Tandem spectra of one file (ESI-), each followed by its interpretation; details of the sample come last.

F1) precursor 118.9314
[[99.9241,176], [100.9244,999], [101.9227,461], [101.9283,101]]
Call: Likely inorganic or metal-containing ion. Confidence 0.80. The spectrum may be mixed. Retention time: 40.7 min. CE 21.5.

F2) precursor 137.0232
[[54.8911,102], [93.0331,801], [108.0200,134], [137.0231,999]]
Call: Likely inorganic or metal-containing ion. A better scan would help confirm this. Confidence 0.78. The spectrum may be mixed. Retention time: 40.7 min. CE 21.5.

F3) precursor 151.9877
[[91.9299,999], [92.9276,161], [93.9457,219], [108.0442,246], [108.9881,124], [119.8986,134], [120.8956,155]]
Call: Likely inorganic or metal-containing ion. Confidence 0.80. Retention time: 40.7 min. CE 21.5.

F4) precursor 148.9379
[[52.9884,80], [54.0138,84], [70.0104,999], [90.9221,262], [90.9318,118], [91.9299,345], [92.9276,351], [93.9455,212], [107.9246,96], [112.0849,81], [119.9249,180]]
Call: Likely inorganic or metal-containing ion. Confidence 0.80. The spectrum may be mixed. Retention time: 40.7 min. CE 21.5.

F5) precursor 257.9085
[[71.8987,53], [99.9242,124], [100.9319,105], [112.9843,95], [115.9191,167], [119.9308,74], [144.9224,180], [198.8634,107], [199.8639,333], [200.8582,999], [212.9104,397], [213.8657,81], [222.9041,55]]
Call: Likely inorganic or metal-containing ion. Confidence 0.80. Retention time: 40.7 min. CE 21.5.

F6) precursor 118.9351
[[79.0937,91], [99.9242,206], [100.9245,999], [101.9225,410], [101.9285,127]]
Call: Likely inorganic or metal-containing ion. A better scan would help confirm this. Confidence 0.78. The spectrum may be mixed. Retention time: 40.7 min. CE 21.5.

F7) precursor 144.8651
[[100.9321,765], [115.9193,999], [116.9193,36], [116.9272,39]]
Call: Likely inorganic or metal-containing ion. Confidence 0.80. The spectrum may be mixed. Retention time: 40.7 min. CE 21.5.

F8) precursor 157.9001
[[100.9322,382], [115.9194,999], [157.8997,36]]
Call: Likely inorganic or metal-containing ion. Confidence 0.80. The spectrum may be mixed. Retention time: 40.7 min. CE 21.5.

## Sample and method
Organism or sample type: Solanum lycopersicum
Instrument: Thermo Q Exactive Plus Orbitrap
Extract: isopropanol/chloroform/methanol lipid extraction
Strain: Moneymaker
Method: C30 reversed phase, negative mode
Treatment: hypoxia (48 h waterlogging)
Material: roots
Run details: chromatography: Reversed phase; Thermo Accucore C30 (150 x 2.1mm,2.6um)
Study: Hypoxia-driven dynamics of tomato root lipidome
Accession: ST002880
